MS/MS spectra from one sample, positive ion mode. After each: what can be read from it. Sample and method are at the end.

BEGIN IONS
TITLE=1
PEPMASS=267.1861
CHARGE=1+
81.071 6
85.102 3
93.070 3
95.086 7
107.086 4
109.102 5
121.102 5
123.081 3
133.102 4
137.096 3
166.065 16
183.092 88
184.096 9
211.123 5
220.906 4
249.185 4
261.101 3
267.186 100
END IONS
Ion formula probably C18H23N2+. Confidence 0.53. tR 205 s.
Structure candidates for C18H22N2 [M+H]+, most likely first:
- 0.08 CC(C)CC(C)N=C1C=CC(=Nc2ccccc2)C=C1
- 0.04 CCC(C)C(C)N=C1C=CC(=Nc2ccccc2)C=C1
- 0.88 something else
Peak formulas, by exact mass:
- m/z 81.071 C6H9+
- m/z 95.086 C7H11+
- m/z 107.086 C8H11+
- m/z 109.102 C8H13+
- m/z 121.102 C9H13+
- m/z 133.102 C10H13+
- m/z 166.065 C12H8N+
- m/z 183.092 C12H11N2+ loss of C6H12
- m/z 267.186 C18H23N2+ precursor

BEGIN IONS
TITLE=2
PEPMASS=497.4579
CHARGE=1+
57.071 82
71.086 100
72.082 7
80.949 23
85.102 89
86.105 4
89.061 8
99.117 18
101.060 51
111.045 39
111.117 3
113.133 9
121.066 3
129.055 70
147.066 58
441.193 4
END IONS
Formula candidates: C31H61O4+ (score 0.89, explains 84%). If right, neutral C31H60O4, [M+H]+. If C31H61O4+: fragment formulas: 147.066 C6H11O4+, 129.055 C6H9O3+, 113.133 C8H17+, 111.045 C6H7O2+, 101.060 C5H9O2+, 99.117 C7H15+, 85.102 C6H13+, 71.086 C5H11+, 57.071 C4H9+. tR 212 s.

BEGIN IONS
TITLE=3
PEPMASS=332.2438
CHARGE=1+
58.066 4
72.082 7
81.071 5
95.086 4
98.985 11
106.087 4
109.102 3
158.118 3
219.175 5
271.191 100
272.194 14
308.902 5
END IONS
Formula candidates: C17H34NO5+ (score 0.59, explains 77%). If C17H34NO5+: main product ions: 271.191 C15H27O4+, 219.175 C15H23O+, 81.071 C6H9+, 72.082 C4H10N+. tR 201 s.

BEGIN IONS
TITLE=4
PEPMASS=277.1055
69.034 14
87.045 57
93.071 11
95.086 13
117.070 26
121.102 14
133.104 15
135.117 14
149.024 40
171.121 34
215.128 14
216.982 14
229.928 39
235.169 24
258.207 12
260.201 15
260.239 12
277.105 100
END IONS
Small ions: 135.117 C10H15+, 121.102 C9H13+, 117.070 C9H9+, 95.086 C7H11+, 93.071 C7H9+, 87.045 C4H7O2+, 69.034 C4H5O+. tR 200 s.

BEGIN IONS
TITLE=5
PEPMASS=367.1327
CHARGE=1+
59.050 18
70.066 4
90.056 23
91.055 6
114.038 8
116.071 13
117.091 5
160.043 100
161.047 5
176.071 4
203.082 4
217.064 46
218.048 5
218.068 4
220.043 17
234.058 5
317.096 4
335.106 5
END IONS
Likely COC(=O)C(NC(=O)Cc1ccccc1)C1NC(C(=O)O)C(C)(C)S1 (C17H22N2O5S, [M+H]+). Likely class: Carboxylic acids and derivatives. Confidence 0.71. tR 203 s.
Structure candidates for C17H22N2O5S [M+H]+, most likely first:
- 0.71 COC(=O)C(NC(=O)Cc1ccccc1)C1NC(C(=O)O)C(C)(C)S1
- 0.29 something else
Peak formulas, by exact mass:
- m/z 59.050 C3H7O+
- m/z 70.066 C4H8N+
- m/z 90.056 C3H8NO2+
- m/z 91.055 C7H7+ benzyl/tropylium
- m/z 114.038 C5H8NS+
- m/z 116.071 C5H10NO2+
- m/z 117.091 C6H13O2+
- m/z 160.043 C6H10NO2S+
- m/z 176.071 C10H10NO2+
- m/z 203.082 C11H11N2O2+
- m/z 217.064 C8H13N2O3S+
- m/z 220.043 C11H10NO2S+
- m/z 234.058 C12H12NO2S+
- m/z 317.096 C16H17N2O3S+ loss of CH6O2
- m/z 335.106 C16H19N2O4S+ loss of CH4O

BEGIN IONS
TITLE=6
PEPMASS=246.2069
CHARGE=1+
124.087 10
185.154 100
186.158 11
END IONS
Ion formula probably C13H28NO3+. Confidence 0.75. tR 213 s.
Peak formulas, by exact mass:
- m/z 185.154 C11H21O2+ loss of C2H7NO

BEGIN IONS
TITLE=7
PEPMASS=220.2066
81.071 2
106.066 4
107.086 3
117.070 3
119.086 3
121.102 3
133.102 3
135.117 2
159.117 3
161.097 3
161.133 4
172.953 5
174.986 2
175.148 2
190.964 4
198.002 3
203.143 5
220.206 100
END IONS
Ion formula probably C15H26N+. tR 212 s.

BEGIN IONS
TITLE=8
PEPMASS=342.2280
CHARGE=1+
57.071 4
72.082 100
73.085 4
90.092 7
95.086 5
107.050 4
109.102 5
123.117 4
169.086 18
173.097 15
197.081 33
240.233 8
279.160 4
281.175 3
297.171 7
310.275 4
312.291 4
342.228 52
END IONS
Ion formula probably C18H32NO5+. Confidence 0.78. tR 214 s.
Peak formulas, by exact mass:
- m/z 72.082 C4H10N+
- m/z 90.092 C4H12NO+
- m/z 95.086 C7H11+
- m/z 109.102 C8H13+
- m/z 169.086 C9H13O3+
- m/z 173.097 C12H13O+
- m/z 197.081 C10H13O4+
- m/z 240.233 C15H30NO+
- m/z 279.160 C16H23O4+ loss of C2H9NO
- m/z 297.171 C16H25O5+ loss of C2H7N
- m/z 342.228 C18H32NO5+ precursor

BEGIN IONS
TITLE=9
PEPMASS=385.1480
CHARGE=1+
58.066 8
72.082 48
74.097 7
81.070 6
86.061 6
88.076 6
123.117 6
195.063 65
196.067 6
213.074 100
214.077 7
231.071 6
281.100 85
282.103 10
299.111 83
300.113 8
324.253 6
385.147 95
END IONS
Likely CC(O)CC(=O)OC(C)CC(=O)OC(C)CC(=O)OC(C)CC(=O)O (C16H26O9, [M+Na]+). Confidence 0.76. tR 198 s.
Structure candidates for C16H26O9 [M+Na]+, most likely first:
- 0.76 CC(O)CC(=O)OC(C)CC(=O)OC(C)CC(=O)OC(C)CC(=O)O
- 0.24 something else
Peak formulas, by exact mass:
- m/z 81.070 C6H9+
- m/z 123.117 C9H15+
- m/z 195.063 C8H12NaO4+
- m/z 213.074 C8H14NaO5+
- m/z 281.100 C12H18NaO6+
- m/z 299.111 C12H20NaO7+ loss of C4H6O2
- m/z 385.147 C16H26NaO9+ precursor

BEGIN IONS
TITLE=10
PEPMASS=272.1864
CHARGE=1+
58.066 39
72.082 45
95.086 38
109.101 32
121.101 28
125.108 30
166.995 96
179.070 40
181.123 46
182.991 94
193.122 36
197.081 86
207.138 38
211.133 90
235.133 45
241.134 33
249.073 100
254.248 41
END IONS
Ion formula probably C14H26NO4+. This scan alone may not settle the call. tR 200 s.

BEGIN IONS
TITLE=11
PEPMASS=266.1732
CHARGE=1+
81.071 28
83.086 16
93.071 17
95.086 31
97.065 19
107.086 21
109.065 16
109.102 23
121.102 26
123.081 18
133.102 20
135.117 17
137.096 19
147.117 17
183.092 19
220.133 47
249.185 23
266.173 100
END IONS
Likely formula C13H25NO3 ([M+Na]+, ion C13H25NNaO3+). Likely class: Fatty Acyls. Another ion of the same compound would help confirm this. Confidence 0.84. tR 208 s.
Peak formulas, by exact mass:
- m/z 81.071 C6H9+
- m/z 83.086 C6H11+
- m/z 93.071 C7H9+
- m/z 95.086 C7H11+
- m/z 97.065 C6H9O+
- m/z 107.086 C8H11+
- m/z 109.065 C7H9O+
- m/z 109.102 C8H13+
- m/z 121.102 C9H13+
- m/z 123.081 C8H11O+
- m/z 133.102 C10H13+
- m/z 135.117 C10H15+
- m/z 137.096 C9H13O+
- m/z 147.117 C11H15+
- m/z 266.173 C13H25NNaO3+ precursor

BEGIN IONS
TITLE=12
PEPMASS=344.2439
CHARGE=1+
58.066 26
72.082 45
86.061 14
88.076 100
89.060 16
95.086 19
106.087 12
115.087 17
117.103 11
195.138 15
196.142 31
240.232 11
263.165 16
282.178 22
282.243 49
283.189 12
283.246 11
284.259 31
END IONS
Ion formula probably C18H34NO5+. The call may need more than this one scan. Confidence 0.70. tR 201 s.
Peak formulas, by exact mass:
- m/z 58.066 C3H8N+
- m/z 72.082 C4H10N+
- m/z 86.061 C4H8NO+
- m/z 88.076 C4H10NO+
- m/z 95.086 C7H11+
- m/z 106.087 C4H12NO2+
- m/z 195.138 C12H19O2+
- m/z 263.165 C16H23O3+ loss of C2H11NO2
- m/z 282.243 C17H32NO2+ loss of CH2O3

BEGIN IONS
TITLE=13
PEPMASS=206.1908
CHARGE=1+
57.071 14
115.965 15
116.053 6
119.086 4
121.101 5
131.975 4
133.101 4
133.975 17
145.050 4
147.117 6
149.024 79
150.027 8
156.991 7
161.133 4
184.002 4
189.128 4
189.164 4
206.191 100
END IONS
Ion formula probably C14H24N+. The call may need more than this one scan. tR 204 s.

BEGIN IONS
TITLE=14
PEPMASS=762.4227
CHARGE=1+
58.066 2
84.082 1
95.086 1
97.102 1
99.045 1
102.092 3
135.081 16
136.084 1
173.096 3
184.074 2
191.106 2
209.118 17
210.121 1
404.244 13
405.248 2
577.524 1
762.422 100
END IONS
Small ions: 102.092 C5H12NO+, 99.045 C5H7O2+, 95.086 C7H11+, 84.082 C5H10N+, 58.066 C3H8N+. tR 203 s.

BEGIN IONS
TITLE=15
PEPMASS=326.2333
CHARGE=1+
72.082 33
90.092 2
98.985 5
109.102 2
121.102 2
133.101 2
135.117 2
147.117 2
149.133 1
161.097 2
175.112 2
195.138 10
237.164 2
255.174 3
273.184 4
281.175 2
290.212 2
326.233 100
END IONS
Formula candidates: C18H32NO4+ (score 0.79, explains 87%). If C18H32NO4+: assigned ions: 290.212 C18H28NO2+, 281.175 C16H25O4+, 255.174 C18H23O+, 237.164 C18H21+, 195.138 C12H19O2+, 175.112 C12H15O+, 161.097 C11H13O+, 149.133 C11H17+, 147.117 C11H15+, 135.117 C10H15+, 133.101 C10H13+, 121.102 C9H13+, 109.102 C8H13+, 90.092 C4H12NO+, 72.082 C4H10N+. tR 199 s.

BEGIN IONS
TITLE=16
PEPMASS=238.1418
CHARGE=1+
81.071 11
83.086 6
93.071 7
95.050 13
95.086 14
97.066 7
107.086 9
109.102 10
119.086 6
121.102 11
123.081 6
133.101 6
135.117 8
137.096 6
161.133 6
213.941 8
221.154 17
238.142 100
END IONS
Ion formula C11H21NNaO3+; adduct and structure open. Another ion of the same compound would help confirm this. Confidence 0.94. tR 213 s.
Peak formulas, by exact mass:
- m/z 81.071 C6H9+
- m/z 83.086 C6H11+
- m/z 93.071 C7H9+
- m/z 95.050 C6H7O+
- m/z 95.086 C7H11+
- m/z 97.066 C6H9O+
- m/z 107.086 C8H11+
- m/z 109.102 C8H13+
- m/z 119.086 C9H11+
- m/z 121.102 C9H13+
- m/z 123.081 C8H11O+
- m/z 133.101 C10H13+
- m/z 135.117 C10H15+
- m/z 137.096 C9H13O+
- m/z 238.142 C11H21NNaO3+ precursor

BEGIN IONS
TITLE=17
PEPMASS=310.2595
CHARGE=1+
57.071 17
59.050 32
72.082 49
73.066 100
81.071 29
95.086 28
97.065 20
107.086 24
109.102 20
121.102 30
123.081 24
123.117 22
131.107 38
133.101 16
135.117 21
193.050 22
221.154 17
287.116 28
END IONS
Small ions: 109.102 C8H13+, 107.086 C8H11+, 97.065 C6H9O+, 95.086 C7H11+, 81.071 C6H9+, 73.066 C4H9O+, 72.082 C4H10N+, 59.050 C3H7O+, 57.071 C4H9+. tR 202 s.

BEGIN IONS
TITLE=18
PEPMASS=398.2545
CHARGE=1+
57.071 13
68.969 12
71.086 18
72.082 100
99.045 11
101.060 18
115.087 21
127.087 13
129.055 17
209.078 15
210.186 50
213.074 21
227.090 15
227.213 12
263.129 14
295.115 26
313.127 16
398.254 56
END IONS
Ion formula probably C21H36NO6+. This scan alone may not settle the call. Confidence 0.71. tR 206 s.
Peak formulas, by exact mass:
- m/z 57.071 C4H9+
- m/z 71.086 C5H11+
- m/z 72.082 C4H10N+
- m/z 99.045 C5H7O2+
- m/z 101.060 C5H9O2+
- m/z 129.055 C6H9O3+
- m/z 210.186 C13H24NO+
- m/z 398.254 C21H36NO6+ precursor

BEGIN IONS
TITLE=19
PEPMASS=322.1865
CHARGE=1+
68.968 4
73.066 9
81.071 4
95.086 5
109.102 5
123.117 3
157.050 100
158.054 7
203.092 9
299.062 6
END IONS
Ion formula probably C14H28NO7+. Confidence 0.50. tR 214 s.
Peak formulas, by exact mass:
- m/z 73.066 C4H9O+
- m/z 95.086 C7H11+
- m/z 109.102 C8H13+
- m/z 157.050 C7H9O4+
- m/z 203.092 C9H15O5+

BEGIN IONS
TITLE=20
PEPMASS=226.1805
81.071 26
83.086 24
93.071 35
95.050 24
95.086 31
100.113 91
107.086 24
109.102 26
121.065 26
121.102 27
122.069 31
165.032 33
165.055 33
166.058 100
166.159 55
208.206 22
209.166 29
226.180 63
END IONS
Ion formula C13H24NO2+; adduct and structure open. This scan alone may not settle the call. Confidence 0.98. tR 204 s.
Structure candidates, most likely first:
- 0.08 13-amino-13-oxotridecanoic acid, NC(=O)CCCCCCCCCCCC(=O)O as [M+H-H2O]+ (in silico)
- 0.03 azacyclotetradecane-2,14-dione, O=C1CCCCCCCCCCCC(=O)N1 as [M+H]+
- 0.03 12-(methylamino)-12-oxododecanoic acid, CNC(=O)CCCCCCCCCCC(=O)O as [M+H-H2O]+
- 0.86 something else
Peak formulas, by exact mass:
- m/z 81.071 C6H9+
- m/z 83.086 C6H11+
- m/z 93.071 C7H9+
- m/z 95.050 C6H7O+
- m/z 95.086 C7H11+
- m/z 100.113 C6H14N+
- m/z 107.086 C8H11+
- m/z 109.102 C8H13+
- m/z 121.065 C8H9O+
- m/z 121.102 C9H13+
- m/z 166.159 C11H20N+ loss of C2H4O2
- m/z 226.180 C13H24NO2+ precursor

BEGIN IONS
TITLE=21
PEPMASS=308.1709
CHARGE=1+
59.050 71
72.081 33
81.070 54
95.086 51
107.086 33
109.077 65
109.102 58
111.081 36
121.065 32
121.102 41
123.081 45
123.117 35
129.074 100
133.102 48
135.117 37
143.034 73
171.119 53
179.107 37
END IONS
Small ions: 109.102 C8H13+, 109.077 C6H9N2+, 107.086 C8H11+, 95.086 C7H11+, 81.070 C6H9+, 72.081 C4H10N+, 59.050 C3H7O+. tR 202 s.

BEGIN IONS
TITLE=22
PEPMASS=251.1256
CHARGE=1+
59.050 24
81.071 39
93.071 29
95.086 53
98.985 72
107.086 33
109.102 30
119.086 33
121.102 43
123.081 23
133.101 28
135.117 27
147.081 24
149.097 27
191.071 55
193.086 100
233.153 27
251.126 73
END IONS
Ion formula probably C12H20NaO4+. The call may need more than this one scan. Confidence 0.56. tR 207 s.
Peak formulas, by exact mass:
- m/z 59.050 C3H7O+
- m/z 81.071 C6H9+
- m/z 93.071 C7H9+
- m/z 95.086 C7H11+
- m/z 107.086 C8H11+
- m/z 109.102 C8H13+
- m/z 119.086 C9H11+
- m/z 121.102 C9H13+
- m/z 123.081 C8H11O+
- m/z 133.101 C10H13+
- m/z 135.117 C10H15+
- m/z 147.081 C10H11O+
- m/z 149.097 C10H13O+
- m/z 251.126 C12H20NaO4+ precursor

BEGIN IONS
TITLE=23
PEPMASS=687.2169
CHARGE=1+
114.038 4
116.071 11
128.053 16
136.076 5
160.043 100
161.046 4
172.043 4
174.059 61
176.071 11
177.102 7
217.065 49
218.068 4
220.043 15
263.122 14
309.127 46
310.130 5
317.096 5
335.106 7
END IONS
[M+H]+ of C32H38N4O9S2; a weak lead is CC1(C)SC(C(NC(=O)Cc2ccccc2)C(=O)N2C(C(NC(=O)Cc3ccccc3)C(=O)O)SC(C)(C)C2C(=O)O)NC1C(=O)O or something close to it. Confidence 0.67. tR 210 s.
Structure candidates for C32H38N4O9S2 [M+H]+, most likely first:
- 0.67 CC1(C)SC(C(NC(=O)Cc2ccccc2)C(=O)N2C(C(NC(=O)Cc3ccccc3)C(=O)O)SC(C)(C)C2C(=O)O)NC1C(=O)O
- 0.33 something else
Peak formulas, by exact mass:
- m/z 116.071 C5H10NO2+
- m/z 128.053 C6H10NS+
- m/z 136.076 C8H10NO+
- m/z 160.043 C6H10NO2S+
- m/z 172.043 C7H10NO2S+
- m/z 174.059 C7H12NO2S+
- m/z 176.071 C10H10NO2+
- m/z 177.102 C10H13N2O+
- m/z 217.065 C8H13N2O3S+
- m/z 220.043 C11H10NO2S+
- m/z 263.122 C14H19N2OS+
- m/z 309.127 C15H21N2O3S+

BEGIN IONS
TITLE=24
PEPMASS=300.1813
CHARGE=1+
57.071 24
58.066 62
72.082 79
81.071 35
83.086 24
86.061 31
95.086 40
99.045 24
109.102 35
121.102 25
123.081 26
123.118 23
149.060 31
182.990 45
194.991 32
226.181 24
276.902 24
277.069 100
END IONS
Ion formula probably C15H26NO5+. The call may need more than this one scan. Confidence 0.65. tR 199 s.
Peak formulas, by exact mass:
- m/z 57.071 C4H9+
- m/z 81.071 C6H9+
- m/z 83.086 C6H11+
- m/z 95.086 C7H11+
- m/z 99.045 C5H7O2+
- m/z 109.102 C8H13+
- m/z 121.102 C9H13+
- m/z 123.081 C8H11O+
- m/z 123.118 C9H15+
- m/z 149.060 C9H9O2+
- m/z 226.181 C13H24NO2+ loss of C2H2O3

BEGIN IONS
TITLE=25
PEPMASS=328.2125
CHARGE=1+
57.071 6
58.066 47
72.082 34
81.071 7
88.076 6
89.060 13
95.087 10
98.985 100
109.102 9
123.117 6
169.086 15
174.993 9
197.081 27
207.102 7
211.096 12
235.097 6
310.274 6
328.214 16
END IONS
Ion formula probably C17H30NO5+. The call may need more than this one scan. Confidence 0.67. tR 211 s.
Peak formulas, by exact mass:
- m/z 57.071 C4H9+
- m/z 81.071 C6H9+
- m/z 95.087 C7H11+
- m/z 109.102 C8H13+
- m/z 123.117 C9H15+
- m/z 169.086 C9H13O3+
- m/z 197.081 C10H13O4+
- m/z 328.214 C17H30NO5+ precursor

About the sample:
Source: Mus musculus
Instrument: Q Exactive Plus
Study design: Neuro-2a cells were exposed to the neonicotinoids imidacloprid and acetamiprid at two doses, alongside untreated controls. Non-targeted lipidomics and metabolomics were used to assess changes in cellular profiles.
This injection: material: cells; treatment: imidacloprid; strain: Neuro-2a
Project: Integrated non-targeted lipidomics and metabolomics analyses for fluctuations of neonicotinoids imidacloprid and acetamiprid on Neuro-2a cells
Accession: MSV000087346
